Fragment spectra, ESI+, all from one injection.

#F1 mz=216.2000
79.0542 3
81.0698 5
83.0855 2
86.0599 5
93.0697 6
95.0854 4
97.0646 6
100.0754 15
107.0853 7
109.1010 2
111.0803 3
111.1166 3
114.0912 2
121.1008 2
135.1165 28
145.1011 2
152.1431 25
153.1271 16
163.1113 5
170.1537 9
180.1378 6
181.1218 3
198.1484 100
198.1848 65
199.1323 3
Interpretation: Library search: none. No confident formula. Eluted at 5.7 min.

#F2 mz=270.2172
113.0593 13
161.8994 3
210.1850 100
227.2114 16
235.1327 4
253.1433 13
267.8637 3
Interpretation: Best ion formula, uncertain: C14H28N3O2+. Confidence 0.51. Eluted at 6.0 min.

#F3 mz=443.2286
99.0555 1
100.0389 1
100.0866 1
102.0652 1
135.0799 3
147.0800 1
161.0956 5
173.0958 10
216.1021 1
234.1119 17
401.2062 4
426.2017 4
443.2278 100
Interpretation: C23H31N4O5+; most likely C23H30N4O5 as [M+H]+. No structure assigned. Confidence 0.75. Eluted at 6.5 min.

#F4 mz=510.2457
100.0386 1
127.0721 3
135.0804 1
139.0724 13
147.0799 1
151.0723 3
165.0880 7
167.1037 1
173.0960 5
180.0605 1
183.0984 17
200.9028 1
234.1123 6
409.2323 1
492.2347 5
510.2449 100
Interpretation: Best ion formula, uncertain: C25H32N7O5+. Confidence 0.58. Eluted at 6.5 min.
Ranked candidates for C25H31N7O5 [M+H]+: CC(C)(c1ccc(OCC(O)CNc2nc(N)nc(N)n2)cc1)c1ccc(OCC2CNC(=O)O2)cc1 (in silico) 19%; none of these 81%

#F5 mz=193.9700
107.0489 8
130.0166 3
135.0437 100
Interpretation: Reads as inorganic or metal-containing ion. Confidence 0.80. Eluted at 7.1 min.

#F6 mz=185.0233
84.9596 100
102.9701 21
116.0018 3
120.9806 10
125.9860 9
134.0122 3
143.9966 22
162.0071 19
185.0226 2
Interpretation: Probably not a sample metabolite as such: calcium adduct ion, CaC5H9N2O3+. Confidence 0.93. Eluted at 7.1 min.

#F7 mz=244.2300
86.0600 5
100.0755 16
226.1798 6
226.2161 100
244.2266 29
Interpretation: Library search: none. No confident formula. Eluted at 7.5 min.

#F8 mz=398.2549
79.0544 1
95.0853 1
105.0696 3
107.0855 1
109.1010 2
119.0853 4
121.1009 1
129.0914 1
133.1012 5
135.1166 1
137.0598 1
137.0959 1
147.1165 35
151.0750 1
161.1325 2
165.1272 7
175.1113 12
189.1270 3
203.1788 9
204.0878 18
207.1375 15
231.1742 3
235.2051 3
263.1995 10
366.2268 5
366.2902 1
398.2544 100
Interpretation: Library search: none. No confident formula. By mass alone: 165.1272 C11H17O+, 147.1165 C11H15+, 133.1012 C10H13+, 119.0853 C9H11+, 105.0696 C8H9+. Eluted at 7.5 min.

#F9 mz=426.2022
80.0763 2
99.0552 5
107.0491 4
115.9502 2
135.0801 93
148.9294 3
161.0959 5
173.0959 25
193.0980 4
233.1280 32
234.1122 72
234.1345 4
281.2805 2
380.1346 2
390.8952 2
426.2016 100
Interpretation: C23H28N3O5+; most likely C23H27N3O5 as [M+H]+. No structure assigned. Confidence 0.86. Eluted at 7.7 min.

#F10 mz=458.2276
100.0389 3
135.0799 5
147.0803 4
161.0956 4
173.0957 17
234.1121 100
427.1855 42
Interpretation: Best ion formula, uncertain: C24H32N3O6+. Confidence 0.85. Eluted at 8.0 min.

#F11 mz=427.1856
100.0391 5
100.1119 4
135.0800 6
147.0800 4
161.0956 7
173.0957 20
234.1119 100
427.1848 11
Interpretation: Tentatively CC(C)(c1ccc(OCC2CNC(=O)O2)cc1)c1ccc(OCC2CNC(=O)O2)cc1 (C23H26N2O6, [M+H]+). Confidence 0.56. Eluted at 8.1 min.
Ranked candidates for C23H26N2O6 [M+H]+: CC(C)(c1ccc(OCC2CNC(=O)O2)cc1)c1ccc(OCC2CNC(=O)O2)cc1 56%; none of these 44%

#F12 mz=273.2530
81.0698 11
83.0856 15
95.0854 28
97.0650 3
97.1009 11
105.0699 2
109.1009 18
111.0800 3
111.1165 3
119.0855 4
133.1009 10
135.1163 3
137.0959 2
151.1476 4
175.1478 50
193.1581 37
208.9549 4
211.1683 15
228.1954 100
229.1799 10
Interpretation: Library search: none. Candidate ion formulas, none certain: C15H33N2O2+ (65% of fragment height). Neutral losses: C2H7N to 228.1954. By mass alone: 97.1009 C7H13+, 83.0856 C6H11+. Eluted at 8.1 min.

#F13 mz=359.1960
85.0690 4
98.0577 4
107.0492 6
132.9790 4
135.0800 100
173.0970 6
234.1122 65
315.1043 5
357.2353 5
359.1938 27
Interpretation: C20H27N2O4+; most likely C20H26N2O4 as [M+H]+. No structure assigned. Confidence 0.70. Eluted at 8.1 min.

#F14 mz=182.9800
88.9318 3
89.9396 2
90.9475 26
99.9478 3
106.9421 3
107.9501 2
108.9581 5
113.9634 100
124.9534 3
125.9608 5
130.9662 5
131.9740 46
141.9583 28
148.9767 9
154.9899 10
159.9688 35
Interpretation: Reads as inorganic or metal-containing ion. Confidence 0.80. Eluted at 8.2 min.

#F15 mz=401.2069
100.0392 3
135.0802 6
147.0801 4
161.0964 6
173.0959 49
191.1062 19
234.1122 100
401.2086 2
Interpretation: C22H29N2O5+; most likely C22H28N2O5 as [M+H]+. No structure assigned. Confidence 0.87. Eluted at 9.0 min.
Ranked candidates for C22H28N2O5 [M+H]+: CC(Cc1ccc(OCC2CNC(=O)O2)cc1)NCC(O)COc1ccccc1 (in silico) 20%; none of these 80%

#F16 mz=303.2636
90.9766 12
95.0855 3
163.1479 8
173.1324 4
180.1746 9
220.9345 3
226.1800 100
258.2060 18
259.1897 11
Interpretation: Best ion formula, uncertain: C16H35N2O3+. Confidence 0.60. Eluted at 9.0 min.

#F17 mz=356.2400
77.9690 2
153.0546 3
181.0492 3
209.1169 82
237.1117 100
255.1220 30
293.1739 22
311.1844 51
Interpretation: Best ion formula, uncertain: C17H35NNaO5+. This ion alone may not settle the call. Eluted at 9.2 min.

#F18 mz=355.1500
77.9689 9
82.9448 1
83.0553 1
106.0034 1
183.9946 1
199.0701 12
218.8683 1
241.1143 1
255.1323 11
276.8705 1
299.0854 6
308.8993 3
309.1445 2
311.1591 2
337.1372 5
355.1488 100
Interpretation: Ion formula C19H24NaO5+; adduct and structure open. This ion alone may not settle the call. Eluted at 9.2 min.

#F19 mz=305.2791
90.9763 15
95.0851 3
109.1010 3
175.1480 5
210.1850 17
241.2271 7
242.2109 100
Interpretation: Best ion formula, uncertain: C16H37N2O3+. This ion alone may not settle the call. Confidence 0.53. Eluted at 9.3 min.
